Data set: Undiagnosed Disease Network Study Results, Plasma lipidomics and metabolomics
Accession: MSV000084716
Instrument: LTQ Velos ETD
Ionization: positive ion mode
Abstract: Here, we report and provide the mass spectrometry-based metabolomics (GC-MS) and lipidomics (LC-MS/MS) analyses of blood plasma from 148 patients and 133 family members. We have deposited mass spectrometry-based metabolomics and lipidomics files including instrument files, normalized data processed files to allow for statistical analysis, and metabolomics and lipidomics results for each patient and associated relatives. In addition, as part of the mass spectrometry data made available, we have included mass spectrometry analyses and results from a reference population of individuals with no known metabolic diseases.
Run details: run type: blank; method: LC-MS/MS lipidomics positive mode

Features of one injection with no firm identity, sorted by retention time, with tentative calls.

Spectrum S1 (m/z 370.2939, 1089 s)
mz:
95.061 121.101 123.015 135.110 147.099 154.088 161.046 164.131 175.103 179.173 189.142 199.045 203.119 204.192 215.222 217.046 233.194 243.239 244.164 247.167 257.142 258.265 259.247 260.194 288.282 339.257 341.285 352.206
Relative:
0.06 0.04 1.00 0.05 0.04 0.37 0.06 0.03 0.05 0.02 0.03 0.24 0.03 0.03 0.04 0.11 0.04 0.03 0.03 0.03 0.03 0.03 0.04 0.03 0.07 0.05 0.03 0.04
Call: Ion formula probably C21H40NO4+. Much of the strong signal is not assigned to this ion.

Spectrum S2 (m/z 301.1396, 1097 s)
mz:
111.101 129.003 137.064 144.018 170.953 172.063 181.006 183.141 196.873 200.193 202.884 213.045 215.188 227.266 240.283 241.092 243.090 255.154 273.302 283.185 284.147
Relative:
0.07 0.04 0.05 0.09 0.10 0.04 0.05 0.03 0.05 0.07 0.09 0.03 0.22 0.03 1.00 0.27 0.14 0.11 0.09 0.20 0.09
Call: Ion formula C16H22NaO4+; adduct and structure open. Another ion of the same compound would help confirm this.

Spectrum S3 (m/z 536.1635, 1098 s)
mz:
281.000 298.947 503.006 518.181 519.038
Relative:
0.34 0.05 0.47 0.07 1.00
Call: Likely siloxane background ion. A better scan would help confirm this.

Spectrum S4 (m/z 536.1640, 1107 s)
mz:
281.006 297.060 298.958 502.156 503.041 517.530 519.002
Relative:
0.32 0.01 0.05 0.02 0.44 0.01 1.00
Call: Likely siloxane background ion. A better scan would help confirm this.

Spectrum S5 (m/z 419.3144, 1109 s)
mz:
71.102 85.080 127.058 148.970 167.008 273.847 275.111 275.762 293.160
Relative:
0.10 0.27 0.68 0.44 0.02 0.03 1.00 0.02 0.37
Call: Ion formula probably C26H43O4+. A better scan would help confirm this. Much of the strong signal is not assigned to this ion.

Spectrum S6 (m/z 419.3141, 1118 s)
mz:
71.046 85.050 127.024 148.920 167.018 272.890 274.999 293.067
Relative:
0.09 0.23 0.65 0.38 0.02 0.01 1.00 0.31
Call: Ion formula probably C26H43O4+. A better scan would help confirm this. Much of the strong signal is not assigned to this ion.

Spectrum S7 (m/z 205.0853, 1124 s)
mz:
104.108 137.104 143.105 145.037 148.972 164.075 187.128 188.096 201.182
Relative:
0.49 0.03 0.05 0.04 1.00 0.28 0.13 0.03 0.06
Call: Ion formula probably C12H13O3+. A better scan would help confirm this. Much of the strong signal is not assigned to this ion.

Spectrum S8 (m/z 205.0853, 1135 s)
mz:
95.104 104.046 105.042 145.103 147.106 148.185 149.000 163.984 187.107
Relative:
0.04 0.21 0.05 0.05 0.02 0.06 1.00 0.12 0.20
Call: Ion formula probably C12H13O3+. A better scan would help confirm this. Much of the strong signal is not assigned to this ion.
